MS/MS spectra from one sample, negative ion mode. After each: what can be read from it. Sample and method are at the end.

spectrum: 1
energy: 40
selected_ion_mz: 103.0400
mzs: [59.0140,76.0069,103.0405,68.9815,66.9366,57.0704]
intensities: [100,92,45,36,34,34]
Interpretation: The ion is C4H7O3-. Retention 7.4 min.

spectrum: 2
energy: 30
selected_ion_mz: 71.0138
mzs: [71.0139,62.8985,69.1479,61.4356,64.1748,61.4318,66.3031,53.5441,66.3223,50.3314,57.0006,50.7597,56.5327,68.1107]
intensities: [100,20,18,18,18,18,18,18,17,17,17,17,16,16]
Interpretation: Ion formula probably C3H3O2-. Much of the strong signal is not assigned to this ion. Retention 7.4 min.

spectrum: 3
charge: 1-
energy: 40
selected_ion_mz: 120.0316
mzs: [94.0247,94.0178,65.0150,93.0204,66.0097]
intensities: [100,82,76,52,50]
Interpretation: Likely formula C4H3N5 ([M-H]-, ion C4H2N5-). Much of the strong signal is not assigned to this ion. Retention 7.4 min.

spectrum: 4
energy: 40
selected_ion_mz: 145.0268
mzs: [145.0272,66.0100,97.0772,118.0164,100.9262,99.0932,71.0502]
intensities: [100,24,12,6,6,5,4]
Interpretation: The ion is C5HN6-. A better scan would help confirm this. The spectrum may be mixed. Retention 7.4 min.

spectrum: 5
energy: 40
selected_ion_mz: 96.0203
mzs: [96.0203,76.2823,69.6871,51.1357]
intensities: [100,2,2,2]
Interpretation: The ion is C3H2N3O-. A better scan would help confirm this. Retention 7.4 min.

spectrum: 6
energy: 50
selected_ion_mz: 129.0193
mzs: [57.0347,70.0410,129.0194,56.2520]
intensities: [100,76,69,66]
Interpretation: The ion is C5H5O4-. A better scan would help confirm this. Retention 7.4 min.

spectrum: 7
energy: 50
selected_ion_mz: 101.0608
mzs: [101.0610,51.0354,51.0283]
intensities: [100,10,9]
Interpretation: The ion is C5H9O2-. A better scan would help confirm this. The spectrum may be mixed. Retention 7.5 min.

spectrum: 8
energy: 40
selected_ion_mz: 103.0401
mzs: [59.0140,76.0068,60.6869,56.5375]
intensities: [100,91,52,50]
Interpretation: The ion is C4H7O3-. A better scan would help confirm this. Retention 7.5 min.

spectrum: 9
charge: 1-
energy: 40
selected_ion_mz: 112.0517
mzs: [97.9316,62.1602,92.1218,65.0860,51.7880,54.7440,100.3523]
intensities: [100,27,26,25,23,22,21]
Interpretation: Ion formula probably C4H6N3O-. Possibly formed in the source. Much of the strong signal is not assigned to this ion. Retention 7.5 min.

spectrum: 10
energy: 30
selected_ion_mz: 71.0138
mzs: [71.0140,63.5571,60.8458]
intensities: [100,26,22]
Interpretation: Ion formula probably C3H3O2-. A better scan would help confirm this. Retention 7.5 min.

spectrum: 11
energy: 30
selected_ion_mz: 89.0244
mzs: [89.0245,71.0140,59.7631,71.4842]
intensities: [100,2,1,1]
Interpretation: The ion is C3H5O3-. A better scan would help confirm this. Retention 7.5 min.

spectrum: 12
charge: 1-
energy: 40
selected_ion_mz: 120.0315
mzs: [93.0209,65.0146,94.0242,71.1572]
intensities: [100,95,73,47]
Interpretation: Likely formula C4H3N5 ([M-H]-, ion C4H2N5-). Estimated probability 0.89. Retention 7.5 min.
Peak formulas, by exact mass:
  65.0146 C3HN2- (loss of CHN3)

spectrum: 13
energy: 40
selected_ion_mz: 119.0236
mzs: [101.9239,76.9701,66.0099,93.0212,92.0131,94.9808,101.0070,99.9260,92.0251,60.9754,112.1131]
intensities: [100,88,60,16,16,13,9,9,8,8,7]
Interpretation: Not annotated. The spectrum may be mixed. Retention 7.5 min.

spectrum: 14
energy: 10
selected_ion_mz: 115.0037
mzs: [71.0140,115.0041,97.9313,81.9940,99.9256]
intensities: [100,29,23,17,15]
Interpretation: Likely formula C4H4O4 ([M-H]-, ion C4H3O4-). Estimated probability 0.89. The spectrum may be mixed. Retention 7.5 min.
Ranked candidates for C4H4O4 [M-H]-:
  Fumaric acid, O=C(O)C=CC(=O)O: 32%
  3-hydroxy-4-oxobut-2-enoic acid, O=CC(O)=CC(=O)O: 4%
  2-methyl-3-oxooxirane-2-carboxylic acid, CC1(C(=O)O)OC1=O: 3%
  other: 61%
Peak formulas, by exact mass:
  71.0140 C3H3O2- (loss of CO2)
  115.0041 precursor

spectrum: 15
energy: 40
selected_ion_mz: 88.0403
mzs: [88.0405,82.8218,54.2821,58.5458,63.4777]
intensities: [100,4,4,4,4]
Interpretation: Ion formula probably C3H6NO2-. A better scan would help confirm this. Retention 7.5 min.

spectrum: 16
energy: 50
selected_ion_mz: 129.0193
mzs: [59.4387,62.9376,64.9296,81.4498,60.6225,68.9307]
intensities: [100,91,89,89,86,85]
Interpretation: Ion formula probably C5H5O4-. Much of the strong signal is not assigned to this ion. Retention 7.5 min.

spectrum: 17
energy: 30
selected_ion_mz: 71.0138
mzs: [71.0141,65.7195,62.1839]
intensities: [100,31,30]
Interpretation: Ion formula probably C3H3O2-. A better scan would help confirm this. Retention 7.6 min.

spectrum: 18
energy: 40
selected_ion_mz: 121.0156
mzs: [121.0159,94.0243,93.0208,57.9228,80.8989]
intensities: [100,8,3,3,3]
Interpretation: Ion formula probably C4HN4O-. A better scan would help confirm this. Retention 7.6 min.

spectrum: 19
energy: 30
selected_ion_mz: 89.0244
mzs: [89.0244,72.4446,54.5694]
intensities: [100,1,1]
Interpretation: The ion is C3H5O3-. A better scan would help confirm this. Retention 7.6 min.

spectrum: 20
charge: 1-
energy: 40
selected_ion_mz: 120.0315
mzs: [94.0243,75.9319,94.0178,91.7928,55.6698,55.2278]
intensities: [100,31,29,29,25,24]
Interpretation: The ion is C4H2N5-. A better scan would help confirm this. Much of the strong signal is not assigned to this ion. Retention 7.6 min.

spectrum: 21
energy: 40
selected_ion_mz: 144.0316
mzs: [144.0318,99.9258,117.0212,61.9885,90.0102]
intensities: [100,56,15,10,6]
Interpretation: Ion formula probably C6H2N5-. Retention 7.6 min.

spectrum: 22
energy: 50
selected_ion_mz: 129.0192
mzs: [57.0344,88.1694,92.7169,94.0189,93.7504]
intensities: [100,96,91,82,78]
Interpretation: The ion is C5H5O4-. A better scan would help confirm this. Much of the strong signal is not assigned to this ion. Retention 7.6 min.

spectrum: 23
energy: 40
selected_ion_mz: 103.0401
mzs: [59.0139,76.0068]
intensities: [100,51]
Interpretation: The ion is C4H7O3-. A better scan would help confirm this. Estimated probability 0.98. The spectrum may be mixed. Retention 7.6 min.
Peak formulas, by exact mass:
  59.0139 C2H3O2- (loss of C2H4O)

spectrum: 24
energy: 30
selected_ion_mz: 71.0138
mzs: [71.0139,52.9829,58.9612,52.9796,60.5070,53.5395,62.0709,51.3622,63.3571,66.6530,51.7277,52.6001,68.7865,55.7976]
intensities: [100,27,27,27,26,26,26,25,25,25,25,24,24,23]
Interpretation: Ion formula probably C3H3O2-. Much of the strong signal is not assigned to this ion. Retention 7.7 min.

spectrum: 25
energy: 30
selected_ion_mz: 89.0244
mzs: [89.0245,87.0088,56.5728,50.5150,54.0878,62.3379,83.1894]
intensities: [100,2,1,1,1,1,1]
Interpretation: The ion is C3H5O3-. A better scan would help confirm this. Retention 7.7 min.

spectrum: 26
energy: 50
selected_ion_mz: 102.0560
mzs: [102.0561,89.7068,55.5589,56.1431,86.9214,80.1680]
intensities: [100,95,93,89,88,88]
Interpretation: Ion formula probably C4H8NO2-. A better scan would help confirm this. Much of the strong signal is not assigned to this ion. The spectrum may be mixed. Retention 7.7 min.

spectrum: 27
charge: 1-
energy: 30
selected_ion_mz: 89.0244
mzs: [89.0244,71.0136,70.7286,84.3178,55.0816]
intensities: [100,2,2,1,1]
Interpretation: Tentatively Lactic acid, CC(O)C(=O)O (C3H6O3, [M-H]-). Retention 7.8 min.

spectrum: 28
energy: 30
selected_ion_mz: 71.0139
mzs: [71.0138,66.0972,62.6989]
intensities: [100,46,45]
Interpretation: The ion is C3H3O2-. A better scan would help confirm this. Retention 7.8 min.

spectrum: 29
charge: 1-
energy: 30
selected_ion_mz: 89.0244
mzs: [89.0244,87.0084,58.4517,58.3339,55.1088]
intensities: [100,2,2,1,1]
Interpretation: The ion is C3H5O3-. A better scan would help confirm this. Retention 7.9 min.

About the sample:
Acquired on: Thermo Orbitrap Exploris 120
Run type: pooled QC
This injection: chromatography: HILIC; Premier ZHILIC column (2.1 × 100 mm, 1.7 μm); material: Colon
Project: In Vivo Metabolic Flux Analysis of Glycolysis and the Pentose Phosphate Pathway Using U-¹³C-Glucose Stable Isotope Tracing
